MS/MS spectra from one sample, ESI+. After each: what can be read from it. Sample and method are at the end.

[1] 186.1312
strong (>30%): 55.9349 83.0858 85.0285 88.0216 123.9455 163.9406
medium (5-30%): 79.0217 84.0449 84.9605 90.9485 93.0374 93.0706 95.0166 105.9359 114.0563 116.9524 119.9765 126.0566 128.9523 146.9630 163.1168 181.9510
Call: Ion formula probably C10H20NS+. Much of the strong signal is not assigned to this ion. tR 3.1 min.

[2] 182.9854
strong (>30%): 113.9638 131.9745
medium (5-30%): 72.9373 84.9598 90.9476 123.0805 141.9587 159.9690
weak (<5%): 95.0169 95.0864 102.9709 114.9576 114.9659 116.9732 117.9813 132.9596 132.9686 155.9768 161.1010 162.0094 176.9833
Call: Likely inorganic or metal-containing ion. Confidence 0.80. tR 3.2 min.

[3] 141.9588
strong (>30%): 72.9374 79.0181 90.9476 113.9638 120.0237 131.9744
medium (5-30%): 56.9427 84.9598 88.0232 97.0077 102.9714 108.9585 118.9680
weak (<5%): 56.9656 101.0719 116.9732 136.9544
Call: Likely inorganic or metal-containing ion. Confidence 0.80. tR 3.2 min.

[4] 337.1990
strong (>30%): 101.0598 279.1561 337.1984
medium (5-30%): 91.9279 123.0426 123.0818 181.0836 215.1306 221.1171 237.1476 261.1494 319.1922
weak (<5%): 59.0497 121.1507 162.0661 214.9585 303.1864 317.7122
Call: Fragments with one fitting formula: 123.0818 C8H11O+. Tentative formulas, best first: C17H30NaO5+ 0.17. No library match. tR 3.2 min.

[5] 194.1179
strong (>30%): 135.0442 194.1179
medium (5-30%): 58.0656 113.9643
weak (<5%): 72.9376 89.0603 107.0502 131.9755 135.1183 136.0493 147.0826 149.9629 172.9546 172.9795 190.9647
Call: C11H16NO2+; most likely C11H15NO2 as [M+H]+. No structure assigned. A better scan would help confirm this. Confidence 0.82. tR 3.2 min.
Peaks:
  58.0656: C3H8N+ (loss of C8H8O2)
  107.0502: C7H7O+ (loss of C4H9NO)
  135.0442: C8H7O2+ (loss of C3H9N)
  194.1179: precursor

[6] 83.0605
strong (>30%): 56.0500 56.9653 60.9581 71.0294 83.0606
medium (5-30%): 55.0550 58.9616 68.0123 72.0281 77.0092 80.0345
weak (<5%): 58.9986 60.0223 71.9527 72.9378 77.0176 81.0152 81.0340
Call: Precursor loses HCN to 56.0500. Fragments with one fitting formula: 56.0500 C3H6N+, 55.0550 C4H7+. Formula: undetermined. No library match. tR 3.2 min.

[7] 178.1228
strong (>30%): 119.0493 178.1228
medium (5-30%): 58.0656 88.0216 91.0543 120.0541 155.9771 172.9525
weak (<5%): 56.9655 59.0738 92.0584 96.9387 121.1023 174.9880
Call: Ion formula C11H16NO+; adduct and structure open. A better scan would help confirm this. Confidence 0.97. tR 3.3 min.
Candidates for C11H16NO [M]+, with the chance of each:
  (2-formylphenyl)methyl-trimethylazanium, C[N+](C)(C)Cc1ccccc1C=O (0.25)
  (3-formylphenyl)methyl-trimethylazanium, C[N+](C)(C)Cc1cccc(C=O)c1 (0.20)
  trimethyl(phenacyl)azanium, C[N+](C)(C)CC(=O)c1ccccc1 (0.09)
  none of these (0.46)
Peaks:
  58.0656: C3H8N+ (loss of C8H8O)
  91.0543: C7H7+ (loss of C4H9NO)
  119.0493: C8H7O+ (loss of C3H9N)
  178.1228: precursor

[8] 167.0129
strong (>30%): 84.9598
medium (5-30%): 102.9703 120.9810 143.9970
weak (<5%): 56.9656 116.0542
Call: Likely inorganic or metal-containing ion. Confidence 0.80. tR 3.3 min.

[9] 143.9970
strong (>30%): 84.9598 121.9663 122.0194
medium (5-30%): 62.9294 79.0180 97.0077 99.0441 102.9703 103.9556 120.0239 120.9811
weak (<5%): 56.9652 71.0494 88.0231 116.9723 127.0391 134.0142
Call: Likely inorganic or metal-containing ion. A better scan would help confirm this. Confidence 0.78. tR 3.3 min.

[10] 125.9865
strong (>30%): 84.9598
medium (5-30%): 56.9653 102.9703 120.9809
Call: Reads as calcium adduct ion (CaC3H4NO2+). Confidence 0.65. tR 3.4 min.

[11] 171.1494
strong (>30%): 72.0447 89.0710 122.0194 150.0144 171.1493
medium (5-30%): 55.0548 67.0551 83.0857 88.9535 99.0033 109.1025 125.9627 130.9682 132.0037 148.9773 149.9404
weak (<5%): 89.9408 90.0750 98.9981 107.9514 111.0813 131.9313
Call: Ion formula C9H19N2O+; adduct and structure open. A better scan would help confirm this. tR 3.4 min.

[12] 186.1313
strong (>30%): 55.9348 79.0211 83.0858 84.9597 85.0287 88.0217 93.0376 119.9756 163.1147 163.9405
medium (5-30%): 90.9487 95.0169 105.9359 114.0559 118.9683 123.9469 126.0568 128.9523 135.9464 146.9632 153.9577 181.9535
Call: Ion formula probably C10H20NS+. Much of the strong signal is not assigned to this ion. tR 3.5 min.

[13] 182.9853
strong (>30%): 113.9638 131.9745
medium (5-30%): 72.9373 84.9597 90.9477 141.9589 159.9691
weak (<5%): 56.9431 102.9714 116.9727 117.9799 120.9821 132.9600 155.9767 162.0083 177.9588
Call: Likely inorganic or metal-containing ion. Confidence 0.80. tR 3.5 min.

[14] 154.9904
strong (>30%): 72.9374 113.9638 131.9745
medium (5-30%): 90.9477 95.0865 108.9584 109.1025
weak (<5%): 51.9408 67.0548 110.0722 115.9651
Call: Likely inorganic or metal-containing ion. Confidence 0.80. tR 3.5 min.

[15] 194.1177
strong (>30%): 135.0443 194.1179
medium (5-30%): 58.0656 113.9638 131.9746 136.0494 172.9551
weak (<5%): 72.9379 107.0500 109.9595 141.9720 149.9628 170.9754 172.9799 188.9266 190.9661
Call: C11H16NO2+; most likely C11H15NO2 as [M+H]+. No structure assigned. A better scan would help confirm this. Confidence 0.79. tR 3.6 min.
Peaks:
  58.0656: C3H8N+ (loss of C8H8O2)
  107.0500: C7H7O+ (loss of C4H9NO)
  135.0443: C8H7O2+ (loss of C3H9N)
  194.1179: precursor

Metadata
Source: Mus musculus
Instrument: Q-Exactive
Preparation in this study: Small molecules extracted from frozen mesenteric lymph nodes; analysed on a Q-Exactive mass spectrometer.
Genotype: LDLR knockout
Material: mesenteric lymph node
Medium: high-fat diet
Treatment: room air control
Latitude and longitude as deposited: 32.84 N, 117.26 W
Time: 8 weeks
Project: Mouse Mesenteric Lymph Node Metabolites
MassIVE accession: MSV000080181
